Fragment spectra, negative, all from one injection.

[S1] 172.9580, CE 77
42.339 / 49; 50.704 / 55; 50.866 / 50; 54.370 / 56; 57.745 / 56; 61.813 / 54; 76.970 / 295 = CHO2S- loss of CH4O3S; 83.772 / 52; 133.539 / 55; 154.948 / 1000 = C2H3O4S2- loss of H2O; 156.758 / 66
Ion formula probably C2H5O5S2-. A better scan would help confirm this. Confidence 0.84. RT = 737 s

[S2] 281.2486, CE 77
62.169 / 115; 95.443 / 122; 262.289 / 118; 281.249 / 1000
Ion formula C18H33O2-; adduct and structure open. A better scan would help confirm this. RT = 736 s

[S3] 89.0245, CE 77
43.019 / 429 = C2H3O- loss of CH2O2; 50.868 / 91; 60.011 / 84; 61.554 / 84; 89.025 / 1000 = C3H5O3- precursor
Ion formula C3H5O3-; adduct and structure open. A better scan would help confirm this. Confidence 0.98. RT = 735 s

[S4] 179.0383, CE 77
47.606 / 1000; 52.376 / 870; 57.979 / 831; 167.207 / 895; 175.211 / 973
Reads as inorganic or metal-containing ion. A better scan would help confirm this. Confidence 0.78. RT = 738 s

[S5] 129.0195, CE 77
47.873 / 50; 65.660 / 54; 75.417 / 49; 85.030 / 1000 = C4H5O2- loss of CO2; 87.756 / 56; 101.024 / 311 = C4H5O3- loss of CO; 129.019 / 574 = C5H5O4- precursor
Likely formula C5H6O4 ([M-H]-, ion C5H5O4-). Confidence 0.97. RT = 743 s.
Structure candidates for C5H6O4 [M-H]-, most likely first: 2,5-dioxopentanoic acid, O=CCCC(=O)C(=O)O 0.10 | Acetylpyruvic acid, CC(=O)CC(=O)C(=O)O 0.04 | none of these 0.86

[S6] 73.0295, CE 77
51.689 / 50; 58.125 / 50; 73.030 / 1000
Ion formula probably C3H5O2-. A better scan would help confirm this. RT = 736 s

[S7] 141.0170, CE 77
59.014 / 1000 = C2H3O2- loss of C2H3NaO2
Ion formula probably C4H6NaO4-. Another ion of the same compound would help confirm this. Confidence 0.71. RT = 744 s

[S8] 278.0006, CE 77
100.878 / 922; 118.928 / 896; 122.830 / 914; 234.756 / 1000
Reads as inorganic or metal-containing ion. Confidence 0.65. RT = 735 s

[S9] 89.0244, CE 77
43.019 / 419 = C2H3O- loss of CH2O2; 64.306 / 87; 74.309 / 82; 77.716 / 94; 83.383 / 101; 89.025 / 1000 = C3H5O3- precursor
Ion formula C3H5O3-; adduct and structure open. A better scan would help confirm this. Confidence 0.98. RT = 739 s

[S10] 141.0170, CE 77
58.051 / 198; 59.014 / 1000 = C2H3O2- loss of C2H3NaO2; 60.017 / 801
Ion formula probably C4H6NaO4-. Another ion of the same compound would help confirm this. Confidence 0.73. RT = 740 s

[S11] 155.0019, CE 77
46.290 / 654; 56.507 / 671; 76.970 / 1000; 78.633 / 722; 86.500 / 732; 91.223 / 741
Ion formula probably C3H7O5S-. A better scan would help confirm this. RT = 736 s

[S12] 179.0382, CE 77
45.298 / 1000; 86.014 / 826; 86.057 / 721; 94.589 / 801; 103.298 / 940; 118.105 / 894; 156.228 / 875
Reads as inorganic or metal-containing ion. A better scan would help confirm this. Confidence 0.78. RT = 741 s

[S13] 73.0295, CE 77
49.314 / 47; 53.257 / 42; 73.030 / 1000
Ion formula probably C3H5O2-. A better scan would help confirm this. RT = 740 s

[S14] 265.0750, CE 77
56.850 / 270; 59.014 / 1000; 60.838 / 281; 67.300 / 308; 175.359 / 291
Ion formula probably C10H17O6S-. A better scan would help confirm this. Much of the strong signal is not assigned to this ion. RT = 734 s

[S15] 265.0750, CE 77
59.014 / 1000 = C2H3O2-; 65.258 / 278; 67.683 / 272; 95.845 / 289
Ion formula probably C10H17O6S-. A better scan would help confirm this. Confidence 0.88. RT = 744 s

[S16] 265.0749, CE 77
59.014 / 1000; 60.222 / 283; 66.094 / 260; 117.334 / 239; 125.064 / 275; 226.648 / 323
Ion formula probably C10H17O6S-. A better scan would help confirm this. Much of the strong signal is not assigned to this ion. RT = 738 s

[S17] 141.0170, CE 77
59.014 / 1000 = C2H3O2- loss of C2H3NaO2
Ion formula probably C4H6NaO4-. Another ion of the same compound would help confirm this. Confidence 0.79. RT = 739 s

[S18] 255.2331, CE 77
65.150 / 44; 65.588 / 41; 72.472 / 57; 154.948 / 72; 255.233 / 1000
Ion formula C16H31O2-; adduct and structure open. A better scan would help confirm this. RT = 735 s

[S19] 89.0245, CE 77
41.003 / 108 = C2HO- loss of CH4O2; 43.019 / 522 = C2H3O- loss of CH2O2; 63.443 / 98; 66.339 / 92; 89.025 / 1000 = C3H5O3- precursor
Ion formula C3H5O3-; adduct and structure open. Confidence 1.00. RT = 743 s

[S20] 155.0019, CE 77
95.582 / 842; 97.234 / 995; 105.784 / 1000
Ion formula probably C3H7O5S-. A better scan would help confirm this. Much of the strong signal is not assigned to this ion. RT = 743 s

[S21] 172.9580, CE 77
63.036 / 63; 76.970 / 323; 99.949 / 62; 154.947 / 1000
Reads as inorganic or metal-containing ion. Confidence 0.65. RT = 740 s

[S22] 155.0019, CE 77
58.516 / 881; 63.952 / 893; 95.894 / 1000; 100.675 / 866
Ion formula probably C3H7O5S-. A better scan would help confirm this. Much of the strong signal is not assigned to this ion. RT = 739 s

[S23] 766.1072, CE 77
96.970 / 122 = H2O4P- dihydrogen phosphate; 134.047 / 571 = C5H4N5- deprotonated adenine; 158.925 / 1000; 272.958 / 400; 328.047 / 160; 339.080 / 517; 408.010 / 632; 419.046 / 429; 426.021 / 275; 437.054 / 175; 686.140 / 379 = C21H34N7O13P2S- loss of HPO3
Likely Coenzyme a, CC(C)(COP(=O)(O)OP(=O)(O)OCC1OC(n2cnc3c(N)ncnc32)C(O)C1OP(=O)(O)O)C(O)C(=O)NCCC(=O)NCCS (C21H36N7O16P3S, [M-H]-). Likely class: Purine nucleotides. Confidence 0.75. RT = 741 s.
Structure candidates for C21H36N7O16P3S [M-H]-, most likely first: Coenzyme a, CC(C)(COP(=O)(O)OP(=O)(O)OCC1OC(n2cnc3c(N)ncnc32)C(O)C1OP(=O)(O)O)C(O)C(=O)NCCC(=O)NCCS 0.75 | none of these 0.25

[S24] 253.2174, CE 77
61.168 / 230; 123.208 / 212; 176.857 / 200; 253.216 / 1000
Ion formula probably C16H29O2-. A better scan would help confirm this. RT = 738 s

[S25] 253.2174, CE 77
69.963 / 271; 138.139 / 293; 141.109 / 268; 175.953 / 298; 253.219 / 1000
Ion formula C16H29O2-; adduct and structure open. Much of the strong signal is not assigned to this ion. RT = 741 s

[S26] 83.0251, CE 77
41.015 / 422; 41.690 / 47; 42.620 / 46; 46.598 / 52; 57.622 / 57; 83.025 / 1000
Likely formula C3H4N2O ([M-H]-, ion C3H3N2O-). A better scan would help confirm this. Confidence 0.92. RT = 740 s.
Structure candidates for C3H4N2O [M-H]-, most likely first: N-cyanoacetamide, CC(=O)NC#N 0.38 | none of these 0.62

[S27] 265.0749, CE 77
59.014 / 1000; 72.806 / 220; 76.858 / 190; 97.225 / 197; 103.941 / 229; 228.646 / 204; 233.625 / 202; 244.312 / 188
Ion formula probably C10H17O6S-. A better scan would help confirm this. Much of the strong signal is not assigned to this ion. RT = 741 s

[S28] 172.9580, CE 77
43.235 / 66; 46.367 / 67; 54.806 / 60; 76.970 / 249 = CHO2S- loss of CH4O3S; 108.102 / 65; 154.948 / 1000 = C2H3O4S2- loss of H2O; 162.341 / 66
Ion formula probably C2H5O5S2-. A better scan would help confirm this. Confidence 0.82. RT = 744 s

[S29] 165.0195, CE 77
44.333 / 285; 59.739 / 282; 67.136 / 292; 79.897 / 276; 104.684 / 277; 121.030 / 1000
Ion formula C8H5O4-; adduct and structure open. A better scan would help confirm this. Much of the strong signal is not assigned to this ion. RT = 737 s

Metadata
Source: Escherichia coli
Instrument: Thermo Orbitrap Exploris 240
This injection: material: bacterial cell pellet; time: 2 h; strain: clinical isolate; dose: 4x MIC
Data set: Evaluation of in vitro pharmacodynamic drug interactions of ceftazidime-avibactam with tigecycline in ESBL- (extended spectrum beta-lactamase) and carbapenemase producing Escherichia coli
